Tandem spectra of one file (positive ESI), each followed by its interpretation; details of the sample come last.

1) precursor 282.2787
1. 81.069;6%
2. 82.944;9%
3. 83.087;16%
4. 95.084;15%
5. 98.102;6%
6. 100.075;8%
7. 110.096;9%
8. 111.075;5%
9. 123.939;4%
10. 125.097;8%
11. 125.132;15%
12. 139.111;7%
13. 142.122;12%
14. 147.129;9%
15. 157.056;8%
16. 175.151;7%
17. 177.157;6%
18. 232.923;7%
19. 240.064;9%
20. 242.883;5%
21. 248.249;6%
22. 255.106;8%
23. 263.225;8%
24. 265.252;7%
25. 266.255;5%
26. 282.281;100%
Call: Likely formula C18H35NO ([M+H]+, ion C18H36NO+). Retention time: 432 s.

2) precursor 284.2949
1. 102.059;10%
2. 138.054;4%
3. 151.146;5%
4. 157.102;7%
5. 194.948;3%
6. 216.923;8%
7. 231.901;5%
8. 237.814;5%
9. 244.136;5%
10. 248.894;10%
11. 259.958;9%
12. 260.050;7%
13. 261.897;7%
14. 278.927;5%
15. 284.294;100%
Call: Best ion formula, uncertain: C18H38NO+. Retention time: 459 s.

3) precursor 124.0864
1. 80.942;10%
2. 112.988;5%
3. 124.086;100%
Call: Best ion formula, uncertain: C6H10N3+. A better scan would help confirm this. Retention time: 427 s.

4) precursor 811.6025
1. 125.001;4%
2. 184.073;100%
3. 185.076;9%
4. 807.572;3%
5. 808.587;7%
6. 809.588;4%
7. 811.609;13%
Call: Likely the lipid PC 38:4 (C46H84NO8P, [M+H]+). What was isolated is the M+1 isotope of that ion. Estimated probability 0.82. Retention time: 503 s.

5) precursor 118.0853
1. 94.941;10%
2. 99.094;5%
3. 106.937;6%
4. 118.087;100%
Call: Best ion formula, uncertain: C5H12NO2+. A better scan would help confirm this. Retention time: 443 s.

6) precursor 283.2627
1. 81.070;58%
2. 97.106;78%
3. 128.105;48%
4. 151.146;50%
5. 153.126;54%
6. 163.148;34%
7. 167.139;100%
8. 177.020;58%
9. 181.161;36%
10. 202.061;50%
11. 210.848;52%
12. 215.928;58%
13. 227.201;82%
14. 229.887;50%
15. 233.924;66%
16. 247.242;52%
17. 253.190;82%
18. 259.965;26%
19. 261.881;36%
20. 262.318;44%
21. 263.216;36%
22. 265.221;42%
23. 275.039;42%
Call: Best ion formula, uncertain: C18H35O2+. Much of the strong signal is not assigned to this ion. Retention time: 480 s.

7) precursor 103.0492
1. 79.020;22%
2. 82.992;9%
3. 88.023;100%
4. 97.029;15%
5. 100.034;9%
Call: Best ion formula, uncertain: C3H7N2O2+. A better scan would help confirm this. Much of the strong signal is not assigned to this ion. Retention time: 441 s.

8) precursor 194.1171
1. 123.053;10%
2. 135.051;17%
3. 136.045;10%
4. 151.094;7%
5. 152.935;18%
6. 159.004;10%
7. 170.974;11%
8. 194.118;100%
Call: Best ion formula, uncertain: C11H16NO2+. A better scan would help confirm this. Retention time: 433 s.

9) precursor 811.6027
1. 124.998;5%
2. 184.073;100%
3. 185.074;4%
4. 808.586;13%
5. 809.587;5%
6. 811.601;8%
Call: Likely the lipid PC 38:4 (C46H84NO8P, [M+H]+). What was isolated is the M+1 isotope of that ion. Estimated probability 0.87. Retention time: 508 s.

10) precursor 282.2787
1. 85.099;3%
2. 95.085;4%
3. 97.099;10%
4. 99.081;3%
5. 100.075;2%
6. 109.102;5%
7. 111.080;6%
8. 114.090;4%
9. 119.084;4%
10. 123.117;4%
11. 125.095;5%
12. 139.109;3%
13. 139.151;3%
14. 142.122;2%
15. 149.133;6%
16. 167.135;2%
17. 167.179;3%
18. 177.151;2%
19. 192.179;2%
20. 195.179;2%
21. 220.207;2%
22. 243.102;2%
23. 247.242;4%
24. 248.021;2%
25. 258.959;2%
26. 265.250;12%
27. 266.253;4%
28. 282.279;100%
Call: Composition C18H36NO+; not identified further. Retention time: 429 s.

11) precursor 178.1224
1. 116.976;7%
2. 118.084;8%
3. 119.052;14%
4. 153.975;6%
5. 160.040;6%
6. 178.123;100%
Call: Composition C11H16NO+; not identified further. A better scan would help confirm this. Retention time: 442 s.

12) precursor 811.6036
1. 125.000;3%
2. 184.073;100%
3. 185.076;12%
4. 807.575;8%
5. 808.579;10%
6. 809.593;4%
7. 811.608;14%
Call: Likely the lipid PC 38:4 (C46H84NO8P, [M+H]+). What was isolated is the M+1 isotope of that ion. Estimated probability 0.88. Retention time: 490 s.

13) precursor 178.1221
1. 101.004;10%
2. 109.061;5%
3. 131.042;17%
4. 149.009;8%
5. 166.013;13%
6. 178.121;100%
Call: Best ion formula, uncertain: C11H16NO+. Retention time: 441 s.

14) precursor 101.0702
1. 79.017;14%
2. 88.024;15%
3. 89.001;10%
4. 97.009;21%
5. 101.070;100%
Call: Likely formula C4H8N2O ([M+H]+, ion C4H9N2O+). Retention time: 470 s.

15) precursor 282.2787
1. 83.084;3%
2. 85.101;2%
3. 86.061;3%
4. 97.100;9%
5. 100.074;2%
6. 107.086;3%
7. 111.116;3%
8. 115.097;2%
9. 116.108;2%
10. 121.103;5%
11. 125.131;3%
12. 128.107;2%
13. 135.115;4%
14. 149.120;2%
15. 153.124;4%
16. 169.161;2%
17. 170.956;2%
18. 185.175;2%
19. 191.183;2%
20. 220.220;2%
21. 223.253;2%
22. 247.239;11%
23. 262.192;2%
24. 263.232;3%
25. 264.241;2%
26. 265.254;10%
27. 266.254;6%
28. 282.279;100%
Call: Composition C18H36NO+; not identified further. Retention time: 428 s.

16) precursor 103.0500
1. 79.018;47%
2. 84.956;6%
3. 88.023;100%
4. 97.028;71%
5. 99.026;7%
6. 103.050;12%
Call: Best ion formula, uncertain: C3H7N2O2+. A better scan would help confirm this. Much of the strong signal is not assigned to this ion. Retention time: 433 s.

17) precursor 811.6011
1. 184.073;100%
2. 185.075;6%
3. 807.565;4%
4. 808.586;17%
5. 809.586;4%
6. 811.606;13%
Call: Likely the lipid PC 38:4 (C46H84NO8P, [M+H]+). What was isolated is the M+1 isotope of that ion. Estimated probability 0.76. Retention time: 504 s.

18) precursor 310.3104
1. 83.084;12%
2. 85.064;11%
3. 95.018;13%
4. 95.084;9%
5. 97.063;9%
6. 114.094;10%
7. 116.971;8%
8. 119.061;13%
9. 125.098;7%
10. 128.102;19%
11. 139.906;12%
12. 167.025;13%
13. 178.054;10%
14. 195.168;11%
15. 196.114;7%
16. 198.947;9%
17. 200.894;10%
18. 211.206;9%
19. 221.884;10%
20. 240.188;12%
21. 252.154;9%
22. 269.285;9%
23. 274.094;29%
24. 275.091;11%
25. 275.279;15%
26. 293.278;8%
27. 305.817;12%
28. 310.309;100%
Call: Best ion formula, uncertain: C20H40NO+. Much of the strong signal is not assigned to this ion. Retention time: 487 s.

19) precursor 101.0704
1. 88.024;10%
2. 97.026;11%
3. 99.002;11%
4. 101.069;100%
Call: Composition C4H9N2O+; not identified further. A better scan would help confirm this. Retention time: 503 s.

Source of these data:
Mass spectrometer: maXis
Run type: pooled QC
Project: CalTech murine model autism study
MassIVE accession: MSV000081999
